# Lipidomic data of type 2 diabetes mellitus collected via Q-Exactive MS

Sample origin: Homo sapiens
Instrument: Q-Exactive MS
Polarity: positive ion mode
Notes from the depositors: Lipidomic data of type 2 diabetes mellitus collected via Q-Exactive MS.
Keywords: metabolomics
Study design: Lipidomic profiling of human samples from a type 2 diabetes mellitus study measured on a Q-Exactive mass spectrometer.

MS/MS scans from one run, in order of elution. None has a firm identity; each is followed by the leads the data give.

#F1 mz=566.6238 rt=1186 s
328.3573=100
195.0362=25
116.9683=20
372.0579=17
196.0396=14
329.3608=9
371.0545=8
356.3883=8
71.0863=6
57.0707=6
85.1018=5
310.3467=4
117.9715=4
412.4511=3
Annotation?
Fragments with one fitting formula: 85.1018 C6H13+, 71.0863 C5H11+. Formula: undetermined. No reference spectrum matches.

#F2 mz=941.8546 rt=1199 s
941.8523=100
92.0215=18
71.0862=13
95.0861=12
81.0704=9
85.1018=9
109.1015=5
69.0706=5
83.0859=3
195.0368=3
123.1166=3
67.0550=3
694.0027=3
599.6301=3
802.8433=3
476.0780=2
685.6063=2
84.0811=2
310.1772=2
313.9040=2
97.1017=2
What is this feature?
Fragments with one fitting formula: 109.1015 C8H13+, 97.1017 C7H13+, 95.0861 C7H11+, 85.1018 C6H13+, 84.0811 C5H10N+, 83.0859 C6H11+, 81.0704 C6H9+, 71.0862 C5H11+, 69.0706 C5H9+. Formula: undetermined. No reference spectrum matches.

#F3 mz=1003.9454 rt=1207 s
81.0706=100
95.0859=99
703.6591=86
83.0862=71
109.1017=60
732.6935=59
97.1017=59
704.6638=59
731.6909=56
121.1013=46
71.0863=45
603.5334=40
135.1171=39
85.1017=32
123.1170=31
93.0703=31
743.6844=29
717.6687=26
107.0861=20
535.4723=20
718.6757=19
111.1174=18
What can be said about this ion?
Best ion formula, uncertain: C64H124NO6+.

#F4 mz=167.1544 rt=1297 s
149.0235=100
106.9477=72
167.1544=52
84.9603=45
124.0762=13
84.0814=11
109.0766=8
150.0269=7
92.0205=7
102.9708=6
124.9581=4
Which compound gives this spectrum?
Best ion formula, uncertain: C10H19N2+. The call may need more than this one scan. Much of the strong signal is not assigned to this ion.
